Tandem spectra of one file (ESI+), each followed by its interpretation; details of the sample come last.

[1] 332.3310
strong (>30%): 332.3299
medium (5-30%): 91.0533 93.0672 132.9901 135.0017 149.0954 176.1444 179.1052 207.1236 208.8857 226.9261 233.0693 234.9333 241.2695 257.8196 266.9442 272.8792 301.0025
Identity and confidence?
Ion formula probably C23H42N+. This scan alone may not settle the call. Retention 489 s.

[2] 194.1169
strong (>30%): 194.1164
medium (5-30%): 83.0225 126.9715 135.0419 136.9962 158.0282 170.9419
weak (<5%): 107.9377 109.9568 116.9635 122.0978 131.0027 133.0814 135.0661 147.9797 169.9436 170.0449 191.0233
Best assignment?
Ion formula probably C11H16NO2+. This scan alone may not settle the call. Retention 490 s.

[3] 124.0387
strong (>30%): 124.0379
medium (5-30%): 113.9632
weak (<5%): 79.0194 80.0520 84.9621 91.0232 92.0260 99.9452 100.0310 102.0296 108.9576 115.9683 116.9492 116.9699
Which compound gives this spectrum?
The ion is C6H6NO2+. This scan alone may not settle the call. Retention 475 s.

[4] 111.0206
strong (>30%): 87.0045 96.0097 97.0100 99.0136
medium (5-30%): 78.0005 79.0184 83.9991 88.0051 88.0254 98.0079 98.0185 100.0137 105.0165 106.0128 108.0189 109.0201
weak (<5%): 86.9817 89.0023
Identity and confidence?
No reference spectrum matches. No confident formula. Retention 462 s.

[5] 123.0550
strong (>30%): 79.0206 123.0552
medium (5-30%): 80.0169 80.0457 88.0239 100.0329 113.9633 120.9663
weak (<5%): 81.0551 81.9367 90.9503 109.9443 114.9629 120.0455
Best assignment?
Ion formula probably C6H7N2O+. This scan alone may not settle the call. Retention 462 s.

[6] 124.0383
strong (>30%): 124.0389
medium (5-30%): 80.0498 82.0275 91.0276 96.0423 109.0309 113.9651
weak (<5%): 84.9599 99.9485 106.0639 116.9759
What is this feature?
The ion is C6H6NO2+. This scan alone may not settle the call. Retention 465 s.

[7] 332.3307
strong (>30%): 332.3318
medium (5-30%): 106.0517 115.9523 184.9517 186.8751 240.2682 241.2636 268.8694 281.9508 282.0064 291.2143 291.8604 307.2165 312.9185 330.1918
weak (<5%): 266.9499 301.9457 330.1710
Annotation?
[M]+ of C23H42N; a weak lead is Benzyl-dimethyl-tetradecylammonium, CCCCCCCCCCCCCC[N+](C)(C)Cc1ccccc1 or something close to it. Retention 487 s.

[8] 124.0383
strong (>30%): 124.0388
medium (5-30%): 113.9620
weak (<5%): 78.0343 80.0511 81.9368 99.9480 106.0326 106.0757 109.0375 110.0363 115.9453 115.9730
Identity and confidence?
Ion formula probably C6H6NO2+. Retention 481 s.

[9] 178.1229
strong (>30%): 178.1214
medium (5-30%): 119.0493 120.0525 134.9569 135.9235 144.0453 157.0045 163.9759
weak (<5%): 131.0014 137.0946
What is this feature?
Ion formula probably C11H16NO+. This scan alone may not settle the call. Retention 483 s.

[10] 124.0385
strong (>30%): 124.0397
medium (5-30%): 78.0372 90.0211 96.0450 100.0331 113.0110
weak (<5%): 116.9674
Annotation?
Ion formula probably C6H6NO2+. This scan alone may not settle the call. Retention 466 s.

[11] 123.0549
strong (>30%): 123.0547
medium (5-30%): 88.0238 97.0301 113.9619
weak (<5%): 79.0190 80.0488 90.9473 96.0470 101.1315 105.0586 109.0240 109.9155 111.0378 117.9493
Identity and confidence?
Ion formula probably C6H7N2O+. This scan alone may not settle the call. Retention 464 s.

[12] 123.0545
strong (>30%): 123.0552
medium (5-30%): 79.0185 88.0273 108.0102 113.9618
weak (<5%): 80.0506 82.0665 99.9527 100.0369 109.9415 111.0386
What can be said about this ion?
Ion formula probably C6H7N2O+. This scan alone may not settle the call. Retention 465 s.

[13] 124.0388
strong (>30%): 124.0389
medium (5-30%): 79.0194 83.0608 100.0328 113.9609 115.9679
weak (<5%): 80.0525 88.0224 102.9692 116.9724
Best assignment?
Ion formula probably C6H6NO2+. This scan alone may not settle the call. Retention 483 s.

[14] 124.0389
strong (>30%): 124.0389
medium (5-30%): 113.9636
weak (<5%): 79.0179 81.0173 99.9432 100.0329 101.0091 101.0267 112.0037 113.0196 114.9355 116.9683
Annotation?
The ion is C6H6NO2+. This scan alone may not settle the call. Retention 486 s.

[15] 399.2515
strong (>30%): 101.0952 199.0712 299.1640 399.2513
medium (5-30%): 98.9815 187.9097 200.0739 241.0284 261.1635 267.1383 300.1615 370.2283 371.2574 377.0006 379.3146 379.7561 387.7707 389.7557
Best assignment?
[M+H]+ of C18H39O7P; best candidate, uncertain: Tri(butoxyethyl)phosphate, CCCCOCCOP(=O)(OCCOCCCC)OCCOCCCC. Retention 474 s.

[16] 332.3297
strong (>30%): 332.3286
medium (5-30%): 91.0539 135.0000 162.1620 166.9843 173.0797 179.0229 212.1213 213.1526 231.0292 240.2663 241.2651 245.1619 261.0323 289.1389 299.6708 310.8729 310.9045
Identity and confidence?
Peaks explained: 240.2663 C16H34N+, 91.0539 C7H7+. [M]+ of C23H42N; a weak lead is Benzyl-dimethyl-tetradecylammonium, CCCCCCCCCCCCCC[N+](C)(C)Cc1ccccc1 or something close to it. Retention 487 s.

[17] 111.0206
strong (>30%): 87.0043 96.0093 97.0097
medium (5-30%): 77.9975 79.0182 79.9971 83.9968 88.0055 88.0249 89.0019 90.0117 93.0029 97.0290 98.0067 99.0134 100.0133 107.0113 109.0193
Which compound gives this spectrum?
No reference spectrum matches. No confident formula. Retention 460 s.

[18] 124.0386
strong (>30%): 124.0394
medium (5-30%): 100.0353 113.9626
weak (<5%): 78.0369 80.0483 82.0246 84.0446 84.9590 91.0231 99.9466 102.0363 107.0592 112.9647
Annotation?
Ion C6H6NO2+, likely [M+H]+ of C6H5NO2; structure open. Retention 479 s.

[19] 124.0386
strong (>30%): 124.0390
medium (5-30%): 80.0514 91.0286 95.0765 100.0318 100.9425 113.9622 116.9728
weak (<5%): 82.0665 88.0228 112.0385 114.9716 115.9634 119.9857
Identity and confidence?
The ion is C6H6NO2+. This scan alone may not settle the call. Retention 471 s.

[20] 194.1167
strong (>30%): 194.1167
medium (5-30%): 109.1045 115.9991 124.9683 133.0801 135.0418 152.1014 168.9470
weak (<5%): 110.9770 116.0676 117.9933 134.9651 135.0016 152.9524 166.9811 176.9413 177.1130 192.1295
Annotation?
The ion is C11H16NO2+. This scan alone may not settle the call. Retention 459 s.

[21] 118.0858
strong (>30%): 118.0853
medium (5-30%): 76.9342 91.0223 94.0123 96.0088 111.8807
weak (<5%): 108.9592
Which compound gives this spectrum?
Ion formula probably C5H12NO2+. Retention 470 s.

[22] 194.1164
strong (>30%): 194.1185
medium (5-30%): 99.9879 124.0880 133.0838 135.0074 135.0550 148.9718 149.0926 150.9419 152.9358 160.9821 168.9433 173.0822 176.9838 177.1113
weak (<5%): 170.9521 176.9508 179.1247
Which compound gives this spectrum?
Ion formula probably C11H16NO2+. This scan alone may not settle the call. Retention 492 s.

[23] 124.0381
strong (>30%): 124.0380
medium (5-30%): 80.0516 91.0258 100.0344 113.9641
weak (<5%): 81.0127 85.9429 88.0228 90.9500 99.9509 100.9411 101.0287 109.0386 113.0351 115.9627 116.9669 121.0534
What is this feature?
Ion formula probably C6H6NO2+. This scan alone may not settle the call. Retention 484 s.

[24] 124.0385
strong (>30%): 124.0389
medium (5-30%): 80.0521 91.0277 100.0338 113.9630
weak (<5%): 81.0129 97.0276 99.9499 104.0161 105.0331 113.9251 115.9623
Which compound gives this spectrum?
Ion formula probably C6H6NO2+. This scan alone may not settle the call. Retention 476 s.

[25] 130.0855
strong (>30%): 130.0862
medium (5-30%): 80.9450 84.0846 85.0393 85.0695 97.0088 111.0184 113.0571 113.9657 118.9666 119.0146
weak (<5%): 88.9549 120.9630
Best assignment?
Ion formula probably C6H12NO2+. Retention 478 s.

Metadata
Instrument: maXis
Run type: blank
Data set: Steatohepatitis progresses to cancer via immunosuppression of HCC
